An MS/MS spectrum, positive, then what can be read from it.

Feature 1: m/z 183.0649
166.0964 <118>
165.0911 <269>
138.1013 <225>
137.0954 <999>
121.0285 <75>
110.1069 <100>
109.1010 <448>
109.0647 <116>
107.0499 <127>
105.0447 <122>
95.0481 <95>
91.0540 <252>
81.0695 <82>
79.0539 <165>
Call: Likely formula C9H10O4 ([M+H]+, ion C9H11O4+). Much of the strong signal is not assigned to this ion. RT = 12.6 min

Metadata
Species: Stereospermum acuminatissimum
Study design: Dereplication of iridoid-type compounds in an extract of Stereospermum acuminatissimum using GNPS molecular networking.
Dataset: extraction of irridoids from stereospermum genus.
